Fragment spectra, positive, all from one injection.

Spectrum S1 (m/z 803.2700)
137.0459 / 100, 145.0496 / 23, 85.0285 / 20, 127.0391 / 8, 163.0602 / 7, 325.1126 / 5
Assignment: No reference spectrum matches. No formula scored well. Low-mass fragments fit 137.0459 C5H5N4O+, 127.0391 C6H7O3+, 85.0285 C4H5O2+. RT = 20 s

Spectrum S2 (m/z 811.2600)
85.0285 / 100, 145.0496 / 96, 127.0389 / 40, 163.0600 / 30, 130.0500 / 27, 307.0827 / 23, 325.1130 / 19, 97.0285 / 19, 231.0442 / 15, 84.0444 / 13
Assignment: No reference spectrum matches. No formula scored well. Low-mass fragments fit 130.0500 C5H8NO3+, 127.0389 C6H7O3+, 97.0285 C5H5O2+, 85.0285 C4H5O2+, 84.0444 C4H6NO+. RT = 20 s

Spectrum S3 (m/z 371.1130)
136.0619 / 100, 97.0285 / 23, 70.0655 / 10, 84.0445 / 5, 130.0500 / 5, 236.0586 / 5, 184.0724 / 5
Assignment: [M+H]+ of C13H18N6O5S; best candidate, uncertain: s-adenosyl-l-cysteine, Nc1ncnc2c1ncn2C1OC(CSCC(N)C(=O)O)C(O)C1O. Likely class: 5'-deoxyribonucleosides. RT = 20 s.
Annotated peaks: m/z 70.0655 C4H8N+ | m/z 84.0445 C4H6NO+ | m/z 97.0285 C5H5O2+ | m/z 130.0500 C5H8NO3+ | m/z 136.0619 C5H6N5+ | m/z 184.0724 C7H10N3O3+ | m/z 236.0586 C8H14NO5S+
Chance of each structure for C13H18N6O5S [M+H]+: 0.70 s-adenosyl-l-cysteine, Nc1ncnc2c1ncn2C1OC(CSCC(N)C(=O)O)C(O)C1O | 0.30 none of these

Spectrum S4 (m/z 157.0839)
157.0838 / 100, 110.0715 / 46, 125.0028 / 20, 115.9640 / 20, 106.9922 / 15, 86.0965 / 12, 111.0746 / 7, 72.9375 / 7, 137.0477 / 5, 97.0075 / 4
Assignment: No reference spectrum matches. No formula scored well. Low-mass fragments fit 110.0715 C5H8N3+. Often a marker: 110.0715 (histidine immonium); isomers are possible. RT = 35 s

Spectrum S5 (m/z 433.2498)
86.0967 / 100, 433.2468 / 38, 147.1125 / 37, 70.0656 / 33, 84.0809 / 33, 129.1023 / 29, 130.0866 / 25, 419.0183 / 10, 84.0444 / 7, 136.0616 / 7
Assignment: C19H37N4O5S+; most likely C19H36N4O5S as [M+H]+. No structure assigned. Likely class: Polypeptides. RT = 139 s.
Annotated peaks: m/z 70.0656 C4H8N+ | m/z 84.0444 C4H6NO+ | m/z 84.0809 C5H10N+ | m/z 86.0967 C5H12N+ | m/z 129.1023 C6H13N2O+ | m/z 130.0866 C6H12NO2+ | m/z 147.1125 C6H15N2O2+ | m/z 433.2468 C19H37N4O5S+ precursor

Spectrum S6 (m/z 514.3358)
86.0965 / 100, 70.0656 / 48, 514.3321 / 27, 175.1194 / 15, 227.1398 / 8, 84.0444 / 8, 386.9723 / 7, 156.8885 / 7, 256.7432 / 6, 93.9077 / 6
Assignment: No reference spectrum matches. No formula scored well. Low-mass fragments fit 86.0965 C5H12N+, 84.0444 C4H6NO+, 70.0656 C4H8N+. Often a marker: 86.0965 (leucine or isoleucine immonium), 70.0656 (proline immonium); isomers are possible. RT = 174 s

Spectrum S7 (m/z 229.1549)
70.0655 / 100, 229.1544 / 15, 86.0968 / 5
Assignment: C11H21N2O3+; most likely C11H20N2O3 as [M+H]+. No structure assigned. Likely class: Carboxylic acids and derivatives. RT = 177 s.
Annotated peaks: m/z 70.0655 C4H8N+ | m/z 86.0968 C5H12N+ | m/z 229.1544 C11H21N2O3+ precursor
Chance of each structure for C11H20N2O3 [M+H]+: 0.15 Pro-ile, CCC(C)C(NC(=O)C1CCCN1)C(=O)O | 0.04 Leucylproline, CC(C)CC(N)C(=O)N1CCCC1C(=O)O | 0.81 none of these

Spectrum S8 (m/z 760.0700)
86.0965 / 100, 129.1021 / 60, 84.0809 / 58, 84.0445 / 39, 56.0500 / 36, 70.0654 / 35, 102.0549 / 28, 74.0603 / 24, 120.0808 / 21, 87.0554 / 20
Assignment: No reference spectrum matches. No formula scored well. Low-mass fragments fit 129.1021 C6H13N2O+, 120.0808 C8H10N+, 102.0549 C4H8NO2+, 87.0554 C3H7N2O+, 86.0965 C5H12N+, 84.0809 C5H10N+, 84.0445 C4H6NO+, 74.0603 C3H8NO+, 70.0654 C4H8N+, 56.0500 C3H6N+. Often a marker: 120.0808 (phenylalanine immonium), 86.0965 (leucine or isoleucine immonium), 84.0809 (lysine or pipecolate immonium); isomers are possible. RT = 246 s

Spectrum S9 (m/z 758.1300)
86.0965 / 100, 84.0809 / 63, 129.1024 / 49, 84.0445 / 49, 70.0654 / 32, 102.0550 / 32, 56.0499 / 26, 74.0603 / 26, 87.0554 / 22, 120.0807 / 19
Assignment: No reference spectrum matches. No formula scored well. Low-mass fragments fit 129.1024 C6H13N2O+, 120.0807 C8H10N+, 102.0550 C4H8NO2+, 87.0554 C3H7N2O+, 86.0965 C5H12N+, 84.0809 C5H10N+, 84.0445 C4H6NO+, 74.0603 C3H8NO+, 70.0654 C4H8N+, 56.0499 C3H6N+. Often a marker: 120.0807 (phenylalanine immonium), 86.0965 (leucine or isoleucine immonium), 84.0809 (lysine or pipecolate immonium); isomers are possible. RT = 248 s

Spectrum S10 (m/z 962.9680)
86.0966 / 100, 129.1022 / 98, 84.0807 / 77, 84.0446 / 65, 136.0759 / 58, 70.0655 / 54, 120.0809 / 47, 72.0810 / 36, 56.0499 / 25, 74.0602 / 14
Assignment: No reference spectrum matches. No formula scored well. Low-mass fragments fit 136.0759 C8H10NO+, 129.1022 C6H13N2O+, 120.0809 C8H10N+, 86.0966 C5H12N+, 84.0807 C5H10N+, 84.0446 C4H6NO+, 74.0602 C3H8NO+, 72.0810 C4H10N+, 70.0655 C4H8N+, 56.0499 C3H6N+. Often a marker: 136.0759 (tyrosine immonium), 120.0809 (phenylalanine immonium), 86.0966 (leucine or isoleucine immonium); isomers are possible. RT = 250 s

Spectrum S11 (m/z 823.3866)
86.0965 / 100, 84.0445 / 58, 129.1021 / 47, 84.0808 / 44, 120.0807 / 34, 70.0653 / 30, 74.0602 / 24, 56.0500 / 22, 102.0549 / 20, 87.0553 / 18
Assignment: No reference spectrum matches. No formula scored well. Low-mass fragments fit 129.1021 C6H13N2O+, 120.0807 C8H10N+, 102.0549 C4H8NO2+, 87.0553 C3H7N2O+, 86.0965 C5H12N+, 84.0808 C5H10N+, 84.0445 C4H6NO+, 74.0602 C3H8NO+, 70.0653 C4H8N+, 56.0500 C3H6N+. Often a marker: 120.0807 (phenylalanine immonium), 86.0965 (leucine or isoleucine immonium), 84.0808 (lysine or pipecolate immonium); isomers are possible. RT = 256 s

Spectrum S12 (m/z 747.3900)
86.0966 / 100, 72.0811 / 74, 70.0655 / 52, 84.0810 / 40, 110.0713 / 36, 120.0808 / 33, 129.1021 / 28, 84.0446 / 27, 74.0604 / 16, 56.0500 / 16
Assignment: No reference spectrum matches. No formula scored well. Low-mass fragments fit 129.1021 C6H13N2O+, 120.0808 C8H10N+, 110.0713 C5H8N3+, 86.0966 C5H12N+, 84.0810 C5H10N+, 84.0446 C4H6NO+, 74.0604 C3H8NO+, 72.0811 C4H10N+, 70.0655 C4H8N+, 56.0500 C3H6N+. Often a marker: 120.0808 (phenylalanine immonium), 110.0713 (histidine immonium), 86.0966 (leucine or isoleucine immonium); isomers are possible. RT = 267 s

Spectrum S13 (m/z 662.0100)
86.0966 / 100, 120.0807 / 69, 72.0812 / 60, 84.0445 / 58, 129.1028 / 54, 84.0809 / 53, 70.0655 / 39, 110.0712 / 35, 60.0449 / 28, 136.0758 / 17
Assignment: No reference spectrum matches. No formula scored well. Low-mass fragments fit 136.0758 C8H10NO+, 129.1028 C6H13N2O+, 120.0807 C8H10N+, 110.0712 C5H8N3+, 86.0966 C5H12N+, 84.0809 C5H10N+, 84.0445 C4H6NO+, 72.0812 C4H10N+, 70.0655 C4H8N+, 60.0449 C2H6NO+. Often a marker: 136.0758 (tyrosine immonium), 120.0807 (phenylalanine immonium), 110.0712 (histidine immonium); isomers are possible. RT = 268 s

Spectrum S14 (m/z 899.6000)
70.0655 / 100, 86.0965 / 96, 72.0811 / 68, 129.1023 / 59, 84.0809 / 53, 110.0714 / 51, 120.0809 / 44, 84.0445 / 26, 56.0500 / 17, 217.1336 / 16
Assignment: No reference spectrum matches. No formula scored well. Low-mass fragments fit 129.1023 C6H13N2O+, 120.0809 C8H10N+, 110.0714 C5H8N3+, 86.0965 C5H12N+, 84.0809 C5H10N+, 84.0445 C4H6NO+, 72.0811 C4H10N+, 70.0655 C4H8N+, 56.0500 C3H6N+. Often a marker: 120.0809 (phenylalanine immonium), 110.0714 (histidine immonium), 86.0965 (leucine or isoleucine immonium); isomers are possible. RT = 269 s

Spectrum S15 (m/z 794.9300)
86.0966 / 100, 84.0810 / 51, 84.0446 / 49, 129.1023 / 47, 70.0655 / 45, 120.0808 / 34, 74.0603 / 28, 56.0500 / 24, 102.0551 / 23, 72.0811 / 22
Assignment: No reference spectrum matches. No formula scored well. Low-mass fragments fit 129.1023 C6H13N2O+, 120.0808 C8H10N+, 102.0551 C4H8NO2+, 86.0966 C5H12N+, 84.0810 C5H10N+, 84.0446 C4H6NO+, 74.0603 C3H8NO+, 72.0811 C4H10N+, 70.0655 C4H8N+, 56.0500 C3H6N+. Often a marker: 120.0808 (phenylalanine immonium), 86.0966 (leucine or isoleucine immonium), 84.0810 (lysine or pipecolate immonium); isomers are possible. RT = 275 s

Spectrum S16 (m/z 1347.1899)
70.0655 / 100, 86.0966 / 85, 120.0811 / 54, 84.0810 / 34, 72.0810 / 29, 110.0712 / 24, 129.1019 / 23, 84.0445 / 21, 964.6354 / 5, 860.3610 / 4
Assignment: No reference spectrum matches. No formula scored well. Low-mass fragments fit 120.0811 C8H10N+, 110.0712 C5H8N3+, 86.0966 C5H12N+, 84.0810 C5H10N+, 84.0445 C4H6NO+, 72.0810 C4H10N+, 70.0655 C4H8N+. Often a marker: 120.0811 (phenylalanine immonium), 110.0712 (histidine immonium), 86.0966 (leucine or isoleucine immonium); isomers are possible. RT = 283 s

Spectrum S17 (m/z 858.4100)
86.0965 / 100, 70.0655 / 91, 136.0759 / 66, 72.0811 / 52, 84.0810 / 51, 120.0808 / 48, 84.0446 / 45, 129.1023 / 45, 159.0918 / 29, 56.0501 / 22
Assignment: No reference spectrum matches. No formula scored well. Low-mass fragments fit 159.0918 C10H11N2+, 136.0759 C8H10NO+, 129.1023 C6H13N2O+, 120.0808 C8H10N+, 86.0965 C5H12N+, 84.0810 C5H10N+, 84.0446 C4H6NO+, 72.0811 C4H10N+, 70.0655 C4H8N+, 56.0501 C3H6N+. Often a marker: 159.0918 (tryptophan immonium), 136.0759 (tyrosine immonium), 120.0808 (phenylalanine immonium); isomers are possible. RT = 284 s

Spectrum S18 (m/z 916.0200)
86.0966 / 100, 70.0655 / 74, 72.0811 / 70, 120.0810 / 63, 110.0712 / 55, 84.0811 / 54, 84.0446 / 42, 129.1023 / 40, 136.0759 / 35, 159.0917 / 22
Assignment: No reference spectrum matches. No formula scored well. Low-mass fragments fit 159.0917 C10H11N2+, 136.0759 C8H10NO+, 129.1023 C6H13N2O+, 120.0810 C8H10N+, 110.0712 C5H8N3+, 86.0966 C5H12N+, 84.0811 C5H10N+, 84.0446 C4H6NO+, 72.0811 C4H10N+, 70.0655 C4H8N+. Often a marker: 159.0917 (tryptophan immonium), 136.0759 (tyrosine immonium), 120.0810 (phenylalanine immonium); isomers are possible. RT = 289 s

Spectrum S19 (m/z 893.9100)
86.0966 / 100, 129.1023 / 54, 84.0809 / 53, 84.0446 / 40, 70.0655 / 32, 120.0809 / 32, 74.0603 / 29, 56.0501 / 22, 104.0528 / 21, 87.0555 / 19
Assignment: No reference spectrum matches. No formula scored well. Low-mass fragments fit 129.1023 C6H13N2O+, 120.0809 C8H10N+, 87.0555 C3H7N2O+, 86.0966 C5H12N+, 84.0809 C5H10N+, 84.0446 C4H6NO+, 74.0603 C3H8NO+, 70.0655 C4H8N+, 56.0501 C3H6N+. Often a marker: 120.0809 (phenylalanine immonium), 86.0966 (leucine or isoleucine immonium), 84.0809 (lysine or pipecolate immonium); isomers are possible. RT = 291 s

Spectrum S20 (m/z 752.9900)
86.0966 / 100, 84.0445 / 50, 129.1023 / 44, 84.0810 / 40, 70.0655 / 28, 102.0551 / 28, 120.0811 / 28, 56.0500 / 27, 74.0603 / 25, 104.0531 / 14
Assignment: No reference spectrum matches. No formula scored well. Low-mass fragments fit 129.1023 C6H13N2O+, 120.0811 C8H10N+, 102.0551 C4H8NO2+, 86.0966 C5H12N+, 84.0810 C5H10N+, 84.0445 C4H6NO+, 74.0603 C3H8NO+, 70.0655 C4H8N+, 56.0500 C3H6N+. Often a marker: 120.0811 (phenylalanine immonium), 86.0966 (leucine or isoleucine immonium), 84.0810 (lysine or pipecolate immonium); isomers are possible. RT = 293 s

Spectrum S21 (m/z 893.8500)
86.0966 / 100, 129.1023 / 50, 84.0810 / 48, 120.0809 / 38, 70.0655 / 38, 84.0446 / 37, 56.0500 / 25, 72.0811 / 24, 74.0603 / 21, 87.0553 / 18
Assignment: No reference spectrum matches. No formula scored well. Low-mass fragments fit 129.1023 C6H13N2O+, 120.0809 C8H10N+, 87.0553 C3H7N2O+, 86.0966 C5H12N+, 84.0810 C5H10N+, 84.0446 C4H6NO+, 74.0603 C3H8NO+, 72.0811 C4H10N+, 70.0655 C4H8N+, 56.0500 C3H6N+. Often a marker: 120.0809 (phenylalanine immonium), 86.0966 (leucine or isoleucine immonium), 84.0810 (lysine or pipecolate immonium); isomers are possible. RT = 293 s

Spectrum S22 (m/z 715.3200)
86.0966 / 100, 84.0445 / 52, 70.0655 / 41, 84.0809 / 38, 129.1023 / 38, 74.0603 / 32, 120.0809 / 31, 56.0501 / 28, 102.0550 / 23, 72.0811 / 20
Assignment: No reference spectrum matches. No formula scored well. Low-mass fragments fit 129.1023 C6H13N2O+, 120.0809 C8H10N+, 102.0550 C4H8NO2+, 86.0966 C5H12N+, 84.0809 C5H10N+, 84.0445 C4H6NO+, 74.0603 C3H8NO+, 72.0811 C4H10N+, 70.0655 C4H8N+, 56.0501 C3H6N+. Often a marker: 120.0809 (phenylalanine immonium), 86.0966 (leucine or isoleucine immonium), 84.0809 (lysine or pipecolate immonium); isomers are possible. RT = 294 s

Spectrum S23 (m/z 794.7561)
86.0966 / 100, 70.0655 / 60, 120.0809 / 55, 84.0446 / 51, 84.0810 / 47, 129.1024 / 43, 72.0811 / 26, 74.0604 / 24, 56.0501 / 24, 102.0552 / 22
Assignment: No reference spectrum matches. No formula scored well. Low-mass fragments fit 129.1024 C6H13N2O+, 120.0809 C8H10N+, 102.0552 C4H8NO2+, 86.0966 C5H12N+, 84.0810 C5H10N+, 84.0446 C4H6NO+, 74.0604 C3H8NO+, 72.0811 C4H10N+, 70.0655 C4H8N+, 56.0501 C3H6N+. Often a marker: 120.0809 (phenylalanine immonium), 86.0966 (leucine or isoleucine immonium), 84.0810 (lysine or pipecolate immonium); isomers are possible. RT = 317 s

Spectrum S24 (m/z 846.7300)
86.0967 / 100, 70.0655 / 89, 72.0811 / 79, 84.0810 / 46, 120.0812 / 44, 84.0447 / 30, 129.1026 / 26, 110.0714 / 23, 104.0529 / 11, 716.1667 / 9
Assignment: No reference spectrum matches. No formula scored well. Low-mass fragments fit 129.1026 C6H13N2O+, 120.0812 C8H10N+, 110.0714 C5H8N3+, 86.0967 C5H12N+, 84.0810 C5H10N+, 84.0447 C4H6NO+, 72.0811 C4H10N+, 70.0655 C4H8N+. Often a marker: 120.0812 (phenylalanine immonium), 110.0714 (histidine immonium), 86.0967 (leucine or isoleucine immonium); isomers are possible. RT = 326 s

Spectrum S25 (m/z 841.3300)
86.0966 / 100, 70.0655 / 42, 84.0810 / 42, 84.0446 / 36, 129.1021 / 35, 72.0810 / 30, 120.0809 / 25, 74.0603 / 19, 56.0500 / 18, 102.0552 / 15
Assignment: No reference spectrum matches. No formula scored well. Low-mass fragments fit 129.1021 C6H13N2O+, 120.0809 C8H10N+, 102.0552 C4H8NO2+, 86.0966 C5H12N+, 84.0810 C5H10N+, 84.0446 C4H6NO+, 74.0603 C3H8NO+, 72.0810 C4H10N+, 70.0655 C4H8N+, 56.0500 C3H6N+. Often a marker: 120.0809 (phenylalanine immonium), 86.0966 (leucine or isoleucine immonium), 84.0810 (lysine or pipecolate immonium); isomers are possible. RT = 328 s

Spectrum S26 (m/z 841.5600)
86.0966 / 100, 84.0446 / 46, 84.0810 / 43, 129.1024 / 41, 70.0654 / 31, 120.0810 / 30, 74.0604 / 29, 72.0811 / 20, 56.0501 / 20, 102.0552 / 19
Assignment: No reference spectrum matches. No formula scored well. Low-mass fragments fit 129.1024 C6H13N2O+, 120.0810 C8H10N+, 102.0552 C4H8NO2+, 86.0966 C5H12N+, 84.0810 C5H10N+, 84.0446 C4H6NO+, 74.0604 C3H8NO+, 72.0811 C4H10N+, 70.0654 C4H8N+, 56.0501 C3H6N+. Often a marker: 120.0810 (phenylalanine immonium), 86.0966 (leucine or isoleucine immonium), 84.0810 (lysine or pipecolate immonium); isomers are possible. RT = 345 s

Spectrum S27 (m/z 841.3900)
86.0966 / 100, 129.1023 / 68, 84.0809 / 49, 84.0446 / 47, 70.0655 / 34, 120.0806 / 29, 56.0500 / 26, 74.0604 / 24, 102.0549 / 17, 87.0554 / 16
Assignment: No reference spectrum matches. No formula scored well. Low-mass fragments fit 129.1023 C6H13N2O+, 120.0806 C8H10N+, 102.0549 C4H8NO2+, 87.0554 C3H7N2O+, 86.0966 C5H12N+, 84.0809 C5H10N+, 84.0446 C4H6NO+, 74.0604 C3H8NO+, 70.0655 C4H8N+, 56.0500 C3H6N+. Often a marker: 120.0806 (phenylalanine immonium), 86.0966 (leucine or isoleucine immonium), 84.0809 (lysine or pipecolate immonium); isomers are possible. RT = 359 s

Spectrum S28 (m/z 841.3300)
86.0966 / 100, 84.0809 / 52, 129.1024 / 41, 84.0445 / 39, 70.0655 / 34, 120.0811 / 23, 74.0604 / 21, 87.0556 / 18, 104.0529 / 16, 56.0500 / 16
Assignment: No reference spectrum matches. No formula scored well. Low-mass fragments fit 129.1024 C6H13N2O+, 120.0811 C8H10N+, 87.0556 C3H7N2O+, 86.0966 C5H12N+, 84.0809 C5H10N+, 84.0445 C4H6NO+, 74.0604 C3H8NO+, 70.0655 C4H8N+, 56.0500 C3H6N+. Often a marker: 120.0811 (phenylalanine immonium), 86.0966 (leucine or isoleucine immonium), 84.0809 (lysine or pipecolate immonium); isomers are possible. RT = 370 s

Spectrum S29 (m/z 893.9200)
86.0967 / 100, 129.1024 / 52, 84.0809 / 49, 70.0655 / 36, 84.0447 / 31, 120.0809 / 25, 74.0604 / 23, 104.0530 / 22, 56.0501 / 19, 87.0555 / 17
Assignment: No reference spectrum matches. No formula scored well. Low-mass fragments fit 129.1024 C6H13N2O+, 120.0809 C8H10N+, 87.0555 C3H7N2O+, 86.0967 C5H12N+, 84.0809 C5H10N+, 84.0447 C4H6NO+, 74.0604 C3H8NO+, 70.0655 C4H8N+, 56.0501 C3H6N+. Often a marker: 120.0809 (phenylalanine immonium), 86.0967 (leucine or isoleucine immonium), 84.0809 (lysine or pipecolate immonium); isomers are possible. RT = 376 s

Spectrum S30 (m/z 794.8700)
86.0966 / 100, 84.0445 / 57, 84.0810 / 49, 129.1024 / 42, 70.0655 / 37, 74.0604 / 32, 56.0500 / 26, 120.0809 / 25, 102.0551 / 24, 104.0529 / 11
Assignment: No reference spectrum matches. No formula scored well. Low-mass fragments fit 129.1024 C6H13N2O+, 120.0809 C8H10N+, 102.0551 C4H8NO2+, 86.0966 C5H12N+, 84.0810 C5H10N+, 84.0445 C4H6NO+, 74.0604 C3H8NO+, 70.0655 C4H8N+, 56.0500 C3H6N+. Often a marker: 120.0809 (phenylalanine immonium), 86.0966 (leucine or isoleucine immonium), 84.0810 (lysine or pipecolate immonium); isomers are possible. RT = 398 s

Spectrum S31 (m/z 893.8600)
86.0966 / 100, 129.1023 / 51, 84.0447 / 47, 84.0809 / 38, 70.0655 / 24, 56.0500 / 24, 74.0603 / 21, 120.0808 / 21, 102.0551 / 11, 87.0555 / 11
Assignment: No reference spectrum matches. No formula scored well. Low-mass fragments fit 129.1023 C6H13N2O+, 120.0808 C8H10N+, 102.0551 C4H8NO2+, 87.0555 C3H7N2O+, 86.0966 C5H12N+, 84.0809 C5H10N+, 84.0447 C4H6NO+, 74.0603 C3H8NO+, 70.0655 C4H8N+, 56.0500 C3H6N+. Often a marker: 120.0808 (phenylalanine immonium), 86.0966 (leucine or isoleucine immonium), 84.0809 (lysine or pipecolate immonium); isomers are possible. RT = 406 s

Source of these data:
Species: Mus musculus
Instrument: Q Exactive
Preparation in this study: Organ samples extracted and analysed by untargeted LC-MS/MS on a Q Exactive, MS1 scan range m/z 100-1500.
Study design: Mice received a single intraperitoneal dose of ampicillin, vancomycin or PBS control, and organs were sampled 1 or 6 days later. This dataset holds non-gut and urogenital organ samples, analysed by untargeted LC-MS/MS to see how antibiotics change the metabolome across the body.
Sample: sex: female; material: liver
Study: ABX 3D Mouse Plates 22-28
